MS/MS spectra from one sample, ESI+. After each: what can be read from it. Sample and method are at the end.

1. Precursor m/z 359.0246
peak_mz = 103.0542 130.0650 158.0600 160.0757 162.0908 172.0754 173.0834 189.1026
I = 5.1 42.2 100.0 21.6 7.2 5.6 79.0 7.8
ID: Low-mass fragments fit 130.0650 C9H8N+, 103.0542 C8H7+. Possible markers: 130.0650 (indole methylene). Tentative formulas, best first: C17H12ClN2O3S+ 0.29. RT 4.2 min.

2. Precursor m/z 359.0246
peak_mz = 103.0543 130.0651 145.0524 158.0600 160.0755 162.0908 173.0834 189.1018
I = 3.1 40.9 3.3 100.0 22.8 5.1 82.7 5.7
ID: Low-mass fragments fit 130.0651 C9H8N+. Possible markers: 130.0651 (indole methylene). Tentative formulas, best first: C17H12ClN2O3S+ 0.28. RT 4.2 min.

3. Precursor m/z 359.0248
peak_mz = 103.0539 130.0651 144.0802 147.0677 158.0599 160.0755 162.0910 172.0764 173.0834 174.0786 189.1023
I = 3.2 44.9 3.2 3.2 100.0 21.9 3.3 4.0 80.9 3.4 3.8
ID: Low-mass fragments fit 130.0651 C9H8N+. Possible markers: 130.0651 (indole methylene). Tentative formulas, best first: C17H12ClN2O3S+ 0.30. RT 4.2 min.

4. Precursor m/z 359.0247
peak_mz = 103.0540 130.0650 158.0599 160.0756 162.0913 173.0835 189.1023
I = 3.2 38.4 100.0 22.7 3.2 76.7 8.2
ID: Low-mass fragments fit 130.0650 C9H8N+. Possible markers: 130.0650 (indole methylene). Tentative formulas, best first: C17H12ClN2O3S+ 0.29. RT 4.2 min.

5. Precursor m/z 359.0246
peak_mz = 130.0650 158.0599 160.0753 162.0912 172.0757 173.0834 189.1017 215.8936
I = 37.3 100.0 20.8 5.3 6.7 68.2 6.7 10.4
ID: Low-mass fragments fit 130.0650 C9H8N+. Possible markers: 130.0650 (indole methylene). Tentative formulas, best first: C17H12ClN2O3S+ 0.29. RT 4.3 min.

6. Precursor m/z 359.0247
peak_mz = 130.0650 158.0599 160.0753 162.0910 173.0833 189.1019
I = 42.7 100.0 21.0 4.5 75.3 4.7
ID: Low-mass fragments fit 130.0650 C9H8N+. Possible markers: 130.0650 (indole methylene). Tentative formulas, best first: C17H12ClN2O3S+ 0.29. RT 4.3 min.

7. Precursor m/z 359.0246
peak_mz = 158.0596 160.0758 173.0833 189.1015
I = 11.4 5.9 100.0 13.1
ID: Low-mass fragments fit 158.0596 C10H8NO+. Tentative formulas, best first: C17H12ClN2O3S+ 0.21. RT 4.3 min.

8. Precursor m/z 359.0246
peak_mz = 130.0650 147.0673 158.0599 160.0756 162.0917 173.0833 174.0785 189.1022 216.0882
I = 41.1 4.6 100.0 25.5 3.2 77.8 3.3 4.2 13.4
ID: Low-mass fragments fit 130.0650 C9H8N+. Possible markers: 130.0650 (indole methylene). Tentative formulas, best first: C17H12ClN2O3S+ 0.27. RT 4.3 min.

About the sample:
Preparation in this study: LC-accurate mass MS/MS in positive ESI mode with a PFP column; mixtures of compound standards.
Method: positive ESI, PFP column
Material: mixture of reference compounds (metabolites and exposome chemicals)
Run type: standard
Study: 2022 CASMI Contest - Raw Data
